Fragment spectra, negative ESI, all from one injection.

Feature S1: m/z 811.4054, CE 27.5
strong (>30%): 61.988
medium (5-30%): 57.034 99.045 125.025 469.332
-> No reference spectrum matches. Formula: undetermined. Small ions: 125.025 C6H5O3-, 99.045 C5H7O2-, 57.034 C3H5O-.

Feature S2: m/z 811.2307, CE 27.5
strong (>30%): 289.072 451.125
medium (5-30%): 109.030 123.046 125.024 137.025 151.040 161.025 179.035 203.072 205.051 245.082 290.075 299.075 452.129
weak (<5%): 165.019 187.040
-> Tentative composition C36H43O21-. Estimated probability 0.54.
Peaks:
  109.030 C6H5O2-
  123.046 C7H7O2-
  125.024 C6H5O3-
  137.025 C7H5O3-
  151.040 C8H7O3-
  161.025 C9H5O3-
  165.019 C8H5O4-
  179.035 C9H7O4-
  187.040 C11H7O3-
  203.072 C12H11O3-
  205.051 C11H9O4-
  245.082 C14H13O4-
  289.072 C15H13O6-
  451.125 C21H23O11-

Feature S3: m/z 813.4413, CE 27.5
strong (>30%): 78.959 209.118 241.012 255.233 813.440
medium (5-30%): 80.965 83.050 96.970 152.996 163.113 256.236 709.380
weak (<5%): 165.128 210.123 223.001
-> Tentatively the lipid PI 29:1;O3 (C38H71O16P, [M-H]-). Estimated probability 0.54.
Peaks:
  78.959 O3P-
  83.050 C5H7O-
  96.970 H2O4P-
  152.996 C3H6O5P-
  163.113 C11H15O-
  165.128 C11H17O-
  209.118 C12H17O3-
  223.001 C6H8O7P-
  241.012 C6H10O8P-
  255.233 C16H31O2-
  813.440 C38H70O16P- (precursor)

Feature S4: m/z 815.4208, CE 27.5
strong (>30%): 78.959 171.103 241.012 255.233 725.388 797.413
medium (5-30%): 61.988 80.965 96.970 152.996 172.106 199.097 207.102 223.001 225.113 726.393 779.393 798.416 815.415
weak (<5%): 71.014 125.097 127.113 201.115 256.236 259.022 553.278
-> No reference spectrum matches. Formula: undetermined. Precursor loses H2O to 797.413. Small ions: 171.103 C9H15O3-.

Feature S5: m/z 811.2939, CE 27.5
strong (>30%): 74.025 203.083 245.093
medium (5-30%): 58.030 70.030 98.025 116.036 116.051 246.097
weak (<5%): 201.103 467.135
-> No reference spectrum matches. Formula: undetermined. Small ions: 116.051 C8H6N-, 116.036 C4H6NO3-, 98.025 C4H4NO2-, 74.025 C2H4NO2-, 70.030 C3H4NO-, 58.030 C2H4NO-. Possible markers: 74.025 (glycinate).

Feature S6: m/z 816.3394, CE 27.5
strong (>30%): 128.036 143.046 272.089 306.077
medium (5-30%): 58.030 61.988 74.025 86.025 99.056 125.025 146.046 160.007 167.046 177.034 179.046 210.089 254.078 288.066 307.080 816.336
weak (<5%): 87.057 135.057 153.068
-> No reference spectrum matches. Formula: undetermined. Small ions: 167.046 C7H7N2O3-, 146.046 C5H8NO4-, 143.046 C5H7N2O3-, 128.036 C5H6NO3-, 125.025 C6H5O3-, 99.056 C4H7N2O-, 86.025 C3H4NO2-, 74.025 C2H4NO2-, 58.030 C2H4NO-. Possible markers: 74.025 (glycinate).

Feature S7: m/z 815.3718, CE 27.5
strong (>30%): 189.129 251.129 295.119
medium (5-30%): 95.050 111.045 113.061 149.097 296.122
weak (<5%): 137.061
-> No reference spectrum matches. Formula: undetermined. Small ions: 149.097 C10H13O-, 113.061 C6H9O2-, 111.045 C6H7O2-, 95.050 C6H7O-.

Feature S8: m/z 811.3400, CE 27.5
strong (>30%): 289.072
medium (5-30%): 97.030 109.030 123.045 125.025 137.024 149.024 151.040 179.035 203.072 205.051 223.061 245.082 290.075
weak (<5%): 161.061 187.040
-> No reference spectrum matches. Formula: undetermined. Small ions: 125.025 C6H5O3-, 123.045 C7H7O2-, 109.030 C6H5O2-, 97.030 C5H5O2-.

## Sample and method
Source given for the study: Schisandra chinensis
Mass spectrometer: Q Exactive
Study: Reference metabolome of Schisandra chinensis, several tissues, redundant spectra removed
